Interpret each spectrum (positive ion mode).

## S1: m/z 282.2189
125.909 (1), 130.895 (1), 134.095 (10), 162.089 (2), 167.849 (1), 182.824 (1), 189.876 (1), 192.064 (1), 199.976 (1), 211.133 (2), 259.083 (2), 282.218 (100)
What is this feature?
C20H28N+; most likely C20H27N as [M+H]+. No structure assigned. RT = 14.8 min.
Annotated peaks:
  134.095: C9H12N+
  211.133: C15H17N+•
  282.218: precursor

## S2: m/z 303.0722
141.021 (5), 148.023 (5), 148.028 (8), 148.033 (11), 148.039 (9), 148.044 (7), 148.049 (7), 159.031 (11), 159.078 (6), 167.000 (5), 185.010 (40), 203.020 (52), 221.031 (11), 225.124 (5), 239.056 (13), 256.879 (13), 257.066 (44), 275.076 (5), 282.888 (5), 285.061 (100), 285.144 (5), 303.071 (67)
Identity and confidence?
Mass differences fit H2O to 285.061, CH2O2 to 257.066, CH2O2 + H2O to 239.056. No formula scored well. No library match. RT = 16.8 min

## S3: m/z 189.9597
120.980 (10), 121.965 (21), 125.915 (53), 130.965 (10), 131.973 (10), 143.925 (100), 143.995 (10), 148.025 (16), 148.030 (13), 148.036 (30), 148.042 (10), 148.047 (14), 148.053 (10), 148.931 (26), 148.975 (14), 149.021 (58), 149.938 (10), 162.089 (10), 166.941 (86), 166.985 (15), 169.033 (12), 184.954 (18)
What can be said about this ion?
Likely inorganic or metal-containing ion. RT = 15.0 min

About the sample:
Instrument: Orbitrap Fusion
Preparation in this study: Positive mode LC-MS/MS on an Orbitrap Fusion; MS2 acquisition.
Method: positive mode, MS2, Orbitrap Fusion
Study: DOM Interlab-LCMS 2021 - lab20
MassIVE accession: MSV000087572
